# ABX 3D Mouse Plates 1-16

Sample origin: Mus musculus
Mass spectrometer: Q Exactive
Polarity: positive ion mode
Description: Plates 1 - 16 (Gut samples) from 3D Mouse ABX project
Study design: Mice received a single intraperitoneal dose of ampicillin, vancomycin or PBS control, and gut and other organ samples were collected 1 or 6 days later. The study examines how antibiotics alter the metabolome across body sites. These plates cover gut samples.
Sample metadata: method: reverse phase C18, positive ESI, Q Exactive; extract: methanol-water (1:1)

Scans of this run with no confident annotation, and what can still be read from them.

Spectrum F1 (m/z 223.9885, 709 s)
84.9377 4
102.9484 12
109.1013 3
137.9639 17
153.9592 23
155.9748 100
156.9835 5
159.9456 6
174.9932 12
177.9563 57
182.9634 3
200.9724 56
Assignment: Reads as inorganic or metal-containing ion.

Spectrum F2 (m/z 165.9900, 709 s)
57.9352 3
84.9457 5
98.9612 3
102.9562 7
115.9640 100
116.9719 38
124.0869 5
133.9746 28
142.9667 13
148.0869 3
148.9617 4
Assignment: Reads as inorganic or metal-containing ion.

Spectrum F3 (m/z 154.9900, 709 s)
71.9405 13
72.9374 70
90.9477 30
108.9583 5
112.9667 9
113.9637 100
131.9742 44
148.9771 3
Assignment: Reads as inorganic or metal-containing ion.

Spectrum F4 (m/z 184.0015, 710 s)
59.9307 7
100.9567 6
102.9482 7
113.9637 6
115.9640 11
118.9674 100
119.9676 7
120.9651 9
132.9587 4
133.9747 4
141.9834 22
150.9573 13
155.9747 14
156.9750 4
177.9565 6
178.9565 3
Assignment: Reads as inorganic or metal-containing ion.

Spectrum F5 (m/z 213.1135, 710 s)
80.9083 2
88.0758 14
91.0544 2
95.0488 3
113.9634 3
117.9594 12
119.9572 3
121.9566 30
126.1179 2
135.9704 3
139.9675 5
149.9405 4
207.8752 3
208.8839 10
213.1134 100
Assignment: Reads as inorganic or metal-containing ion.

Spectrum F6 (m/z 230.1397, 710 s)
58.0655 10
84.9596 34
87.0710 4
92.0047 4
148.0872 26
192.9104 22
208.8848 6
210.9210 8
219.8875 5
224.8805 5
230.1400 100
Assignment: Tentative composition C12H16N5+. A better scan would help confirm this.

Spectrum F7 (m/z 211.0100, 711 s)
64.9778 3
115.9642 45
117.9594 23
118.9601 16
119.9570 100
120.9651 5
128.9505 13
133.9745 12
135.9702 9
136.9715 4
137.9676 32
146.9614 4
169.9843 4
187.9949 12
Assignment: Reads as inorganic or metal-containing ion.

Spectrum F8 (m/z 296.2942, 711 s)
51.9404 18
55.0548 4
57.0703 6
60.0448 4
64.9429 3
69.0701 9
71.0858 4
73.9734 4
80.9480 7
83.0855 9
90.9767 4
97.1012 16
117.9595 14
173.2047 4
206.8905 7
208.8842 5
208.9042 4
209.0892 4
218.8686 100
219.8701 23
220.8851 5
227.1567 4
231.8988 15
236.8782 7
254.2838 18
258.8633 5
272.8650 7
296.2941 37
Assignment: Tentative composition C19H38NO+. A better scan would help confirm this. Some main peaks are unassigned, so the spectrum may be mixed.
